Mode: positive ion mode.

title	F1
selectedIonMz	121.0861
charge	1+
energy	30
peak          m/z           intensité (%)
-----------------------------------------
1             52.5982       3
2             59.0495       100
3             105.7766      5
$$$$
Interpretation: [M+H]+ of C5H12O3; best candidate, uncertain: 2-(2-Methoxyethoxy)ethanol, COCCOCCO. Class: Organooxygen compounds. This scan alone may not settle the call. Confidence 0.55. Observed at 1.2 min.
Peak assignments: 59.0495 C3H7O+
Possible structures for C5H12O3 [M+H]+ (probability): 55% 2-(2-Methoxyethoxy)ethanol, COCCOCCO | 45% something else

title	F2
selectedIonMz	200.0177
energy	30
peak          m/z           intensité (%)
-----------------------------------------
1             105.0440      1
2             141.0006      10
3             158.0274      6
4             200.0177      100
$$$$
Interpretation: The ion is C6H11NNaOS2+. This ion alone may not settle the call. Observed at 1.1 min.

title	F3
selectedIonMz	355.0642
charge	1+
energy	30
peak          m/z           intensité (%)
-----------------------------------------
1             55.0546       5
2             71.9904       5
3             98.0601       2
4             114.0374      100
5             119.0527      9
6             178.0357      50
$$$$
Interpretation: The ion at 178.0357 would be the monomer if this is a proton-bound dimer. By mass alone: 55.0546 C4H7+. Ranked ion formulas (unconfirmed): C11H19N2O7S2+ (score 0.15, explains 100%). Observed at 1.1 min.

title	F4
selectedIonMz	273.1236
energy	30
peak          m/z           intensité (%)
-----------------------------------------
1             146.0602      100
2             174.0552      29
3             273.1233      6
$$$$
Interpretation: Ion C15H17N2O3+, likely [M+H]+ of C15H16N2O3; structure open. Confidence 0.83. Observed at 1.0 min.
Peak assignments: 146.0602 C9H8NO+ | 174.0552 C10H8NO2+ | 273.1233 C15H17N2O3+ (precursor)

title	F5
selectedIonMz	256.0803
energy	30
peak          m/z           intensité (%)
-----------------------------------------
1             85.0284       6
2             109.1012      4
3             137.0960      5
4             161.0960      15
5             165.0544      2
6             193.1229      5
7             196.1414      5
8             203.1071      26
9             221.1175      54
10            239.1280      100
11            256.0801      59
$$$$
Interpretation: The ion is C10H19NNaOS2+. This ion alone may not settle the call. Some main peaks are unassigned, so the spectrum may be mixed. The spectrum may be mixed. Observed at 1.0 min.

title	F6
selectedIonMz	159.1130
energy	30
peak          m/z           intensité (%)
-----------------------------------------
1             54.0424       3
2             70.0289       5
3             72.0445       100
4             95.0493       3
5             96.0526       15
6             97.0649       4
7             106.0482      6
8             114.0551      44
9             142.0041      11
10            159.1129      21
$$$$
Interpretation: [M+H]+ of C7H14N2O2; best candidate, uncertain: N,N-dimethylmorpholine-4-carboxamide, CN(C)C(=O)N1CCOCC1. Class: Oxazinanes. Confidence 0.61. Observed at 1.1 min.
Peak assignments: 70.0289 C3H4NO+ | 72.0445 C3H6NO+ | 114.0551 C5H8NO2+ | 159.1129 C7H15N2O2+ (precursor)
Possible structures for C7H14N2O2 [M+H]+ (probability): 61% N,N-dimethylmorpholine-4-carboxamide, CN(C)C(=O)N1CCOCC1 | 39% something else

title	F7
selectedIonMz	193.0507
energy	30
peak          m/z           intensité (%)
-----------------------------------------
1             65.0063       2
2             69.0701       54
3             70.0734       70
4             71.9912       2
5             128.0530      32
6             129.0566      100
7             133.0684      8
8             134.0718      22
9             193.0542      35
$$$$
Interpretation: No confident match or formula. The spectrum may be mixed. Observed at 1.1 min.

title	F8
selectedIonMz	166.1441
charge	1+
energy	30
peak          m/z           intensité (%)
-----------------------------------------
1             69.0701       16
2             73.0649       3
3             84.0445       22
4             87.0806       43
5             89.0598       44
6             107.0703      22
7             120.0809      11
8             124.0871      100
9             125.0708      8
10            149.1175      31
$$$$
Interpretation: The ion is C7H20NO3+. Confidence 0.99. Observed at 1.1 min.
Peak assignments: 69.0701 C5H9+ | 87.0806 C5H11O+ | 89.0598 C4H9O2+ | 107.0703 C4H11O3+ | 149.1175 C7H17O3+

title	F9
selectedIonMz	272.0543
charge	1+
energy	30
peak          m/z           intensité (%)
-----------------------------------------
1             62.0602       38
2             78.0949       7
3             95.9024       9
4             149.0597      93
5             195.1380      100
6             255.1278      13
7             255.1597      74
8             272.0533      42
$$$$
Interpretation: The ion is C10H19KNOS2+. This ion alone may not settle the call. Observed at 1.0 min.

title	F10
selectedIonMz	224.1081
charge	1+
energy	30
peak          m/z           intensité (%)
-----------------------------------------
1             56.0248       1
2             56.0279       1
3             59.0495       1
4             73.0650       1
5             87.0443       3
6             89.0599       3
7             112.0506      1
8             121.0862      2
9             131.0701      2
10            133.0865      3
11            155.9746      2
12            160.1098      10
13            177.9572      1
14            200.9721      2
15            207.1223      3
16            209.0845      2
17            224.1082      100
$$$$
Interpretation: [M+Na]+ of C10H19NOS; best candidate, uncertain: 9-methanesulfinylnonanenitrile, C[S+]([O-])CCCCCCCCC#N. Confidence 0.66. Observed at 1.1 min.
Peak assignments: 59.0495 C3H7O+ | 73.0650 C4H9O+ | 160.1098 C9H15NNa+ | 224.1082 C10H19NNaOS+ (precursor)
Possible structures for C10H19NOS [M+Na]+ (probability): 66% 9-methanesulfinylnonanenitrile, C[S+]([O-])CCCCCCCCC#N | 34% something else

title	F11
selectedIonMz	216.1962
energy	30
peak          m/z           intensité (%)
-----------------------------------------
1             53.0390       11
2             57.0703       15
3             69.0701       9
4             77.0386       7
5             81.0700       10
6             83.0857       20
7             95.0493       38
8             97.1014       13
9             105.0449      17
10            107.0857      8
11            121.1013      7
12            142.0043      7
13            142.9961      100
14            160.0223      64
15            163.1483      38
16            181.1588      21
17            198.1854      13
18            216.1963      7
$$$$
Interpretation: Ion formula probably C12H26NO2+. Some main peaks are unassigned, so the spectrum may be mixed. Observed at 1.2 min.

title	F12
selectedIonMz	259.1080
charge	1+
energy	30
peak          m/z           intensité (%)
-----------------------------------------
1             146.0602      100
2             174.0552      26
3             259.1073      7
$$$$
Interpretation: [M+H]+ of C14H14N2O3; best candidate, uncertain: 4-(quinoline-2-carbonylamino)butanoic acid, O=C(O)CCCNC(=O)c1ccc2ccccc2n1. Confidence 0.51. Observed at 1.1 min.
Peak assignments: 146.0602 C9H8NO+ | 174.0552 C10H8NO2+ | 259.1073 C14H15N2O3+ (precursor)
Possible structures for C14H14N2O3 [M+H]+ (probability): 51% 4-(quinoline-2-carbonylamino)butanoic acid, O=C(O)CCCNC(=O)c1ccc2ccccc2n1 | 49% something else

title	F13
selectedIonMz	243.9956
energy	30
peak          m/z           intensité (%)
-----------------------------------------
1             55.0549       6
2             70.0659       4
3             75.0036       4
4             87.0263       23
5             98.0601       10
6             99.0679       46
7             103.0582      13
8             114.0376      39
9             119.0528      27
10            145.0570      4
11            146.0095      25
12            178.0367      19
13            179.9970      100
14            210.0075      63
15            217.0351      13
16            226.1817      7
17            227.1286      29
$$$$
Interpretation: Neutral losses: H2S to 210.0075. Observed at 1.1 min.

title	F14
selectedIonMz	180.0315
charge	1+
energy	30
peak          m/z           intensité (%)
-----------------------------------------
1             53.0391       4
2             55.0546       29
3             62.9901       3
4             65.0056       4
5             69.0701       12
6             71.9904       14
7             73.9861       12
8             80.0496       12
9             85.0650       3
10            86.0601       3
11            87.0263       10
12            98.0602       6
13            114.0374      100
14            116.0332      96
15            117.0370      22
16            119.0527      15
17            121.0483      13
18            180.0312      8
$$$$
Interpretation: By mass alone: 98.0602 C5H8NO+, 55.0546 C4H7+. Observed at 1.2 min.

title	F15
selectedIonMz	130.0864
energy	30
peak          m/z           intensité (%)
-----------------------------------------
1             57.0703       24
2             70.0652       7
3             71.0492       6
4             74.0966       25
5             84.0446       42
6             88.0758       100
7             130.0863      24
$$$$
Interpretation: Ion C6H12NO2+, likely [M+H]+ of C6H11NO2; structure open. Confidence 0.71. The spectrum may be mixed. Observed at 1.2 min.
Peak assignments: 57.0703 C4H9+ | 70.0652 C4H8N+ | 71.0492 C4H7O+ | 74.0966 C4H12N+ | 84.0446 C4H6NO+ | 88.0758 C4H10NO+ | 130.0863 C6H12NO2+ (precursor)

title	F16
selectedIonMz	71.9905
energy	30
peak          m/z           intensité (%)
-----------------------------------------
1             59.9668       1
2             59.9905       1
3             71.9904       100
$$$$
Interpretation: The ion is C2H2NS+. Possibly formed in the source. Observed at 1.1 min.

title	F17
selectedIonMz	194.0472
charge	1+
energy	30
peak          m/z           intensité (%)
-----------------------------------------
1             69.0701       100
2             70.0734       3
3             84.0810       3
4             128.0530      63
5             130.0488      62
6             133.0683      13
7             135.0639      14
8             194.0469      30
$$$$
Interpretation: Ion formula probably C7H13FNS2+. Confidence 0.50. Observed at 1.1 min.
Peak assignments: 69.0701 C5H9+ | 128.0530 C6H10NS+ | 135.0639 C6H12FS+ | 194.0469 C7H13FNS2+ (precursor)
Possible structures for C7H12FNS2 [M+H]+ (probability): 17% FCSCCCCCN=C=S (in silico) | 83% something else

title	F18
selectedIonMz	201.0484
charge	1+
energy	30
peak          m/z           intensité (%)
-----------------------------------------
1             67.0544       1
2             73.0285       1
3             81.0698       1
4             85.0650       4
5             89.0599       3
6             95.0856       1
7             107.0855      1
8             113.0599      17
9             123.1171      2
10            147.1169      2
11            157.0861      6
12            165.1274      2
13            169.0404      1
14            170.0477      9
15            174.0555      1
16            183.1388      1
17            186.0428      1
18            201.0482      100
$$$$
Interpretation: Unassigned. The spectrum may be mixed. Observed at 1.0 min.

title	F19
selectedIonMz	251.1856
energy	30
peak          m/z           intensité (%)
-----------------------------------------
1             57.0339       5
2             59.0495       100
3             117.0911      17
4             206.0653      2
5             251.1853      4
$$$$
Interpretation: [M+H]+ of C12H26O5; best candidate, uncertain: Tetrapropylene glycol, CC(O)COC(C)COC(C)COC(C)CO. Class: Organooxygen compounds. Confidence 0.53. Observed at 1.1 min.
Peak assignments: 57.0339 C3H5O+ | 59.0495 C3H7O+ | 117.0911 C6H13O2+ | 251.1853 C12H27O5+ (precursor)
Possible structures for C12H26O5 [M+H]+ (probability): 53% Tetrapropylene glycol, CC(O)COC(C)COC(C)COC(C)CO | 7% CC(O)COCC(C)OC(C)COCC(C)O | 6% 1-[2-[2-(2-hydroxypropoxy)propoxy]propoxy]propan-2-ol, CC(O)COCC(C)OCC(C)OCC(C)O | 4% 3-[3-[3-(3-hydroxypropoxy)propoxy]propoxy]propan-1-ol, OCCCOCCCOCCCOCCCO | 30% something else

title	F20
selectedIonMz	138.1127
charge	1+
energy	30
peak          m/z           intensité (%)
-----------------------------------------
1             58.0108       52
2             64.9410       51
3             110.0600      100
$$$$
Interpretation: Ion formula probably C5H16NO3+. This ion alone may not settle the call. Observed at 1.2 min.

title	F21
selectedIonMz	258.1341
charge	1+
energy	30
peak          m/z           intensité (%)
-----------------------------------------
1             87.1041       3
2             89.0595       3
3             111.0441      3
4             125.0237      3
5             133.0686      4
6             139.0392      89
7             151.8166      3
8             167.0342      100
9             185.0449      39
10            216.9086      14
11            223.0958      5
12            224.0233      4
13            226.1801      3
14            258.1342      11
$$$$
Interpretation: Ion C12H20NO5+, likely [M+NH4]+ of C12H16O5; structure open. Confidence 0.96. Observed at 1.0 min.
Peak assignments: 139.0392 C7H7O3+ | 185.0449 C8H9O5+ | 223.0958 C12H15O4+ | 258.1342 C12H20NO5+ (precursor)

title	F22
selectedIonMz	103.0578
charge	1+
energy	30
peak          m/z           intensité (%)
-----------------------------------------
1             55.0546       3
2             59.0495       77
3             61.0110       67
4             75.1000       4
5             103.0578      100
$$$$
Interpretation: The ion is C5H11S+. Observed at 1.2 min.

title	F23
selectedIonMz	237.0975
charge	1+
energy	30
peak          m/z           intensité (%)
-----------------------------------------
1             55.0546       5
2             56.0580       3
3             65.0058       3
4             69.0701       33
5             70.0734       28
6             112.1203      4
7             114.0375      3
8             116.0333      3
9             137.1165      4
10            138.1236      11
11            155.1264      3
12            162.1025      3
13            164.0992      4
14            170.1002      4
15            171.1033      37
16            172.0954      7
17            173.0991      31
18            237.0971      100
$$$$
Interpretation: By mass alone: 162.1025 C9H12N3+, 69.0701 C5H9+, 55.0546 C4H7+. Observed at 1.0 min.

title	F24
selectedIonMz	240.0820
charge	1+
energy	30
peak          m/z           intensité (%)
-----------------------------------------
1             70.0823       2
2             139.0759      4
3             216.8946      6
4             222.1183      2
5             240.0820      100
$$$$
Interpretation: The ion is C10H19KNOS+. This ion alone may not settle the call. Observed at 1.1 min.

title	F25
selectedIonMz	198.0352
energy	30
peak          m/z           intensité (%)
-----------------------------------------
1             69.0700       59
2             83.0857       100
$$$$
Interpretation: [M+K]+ of C7H13NOS; best candidate, uncertain: 6-methylsulfinylhexanenitrile, C[S+]([O-])CCCCCC#N. This ion alone may not settle the call. Confidence 0.53. The spectrum may be mixed. Observed at 1.2 min.
Peak assignments: 69.0700 C5H9+ | 83.0857 C6H11+

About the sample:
Source: Arabidopsis thaliana
Mass spectrometer: Thermo Q Exactive HF hybrid Orbitrap
Run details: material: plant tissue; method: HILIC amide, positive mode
Study: Arabidopsis Nit1 knockout metabolomics
Accession: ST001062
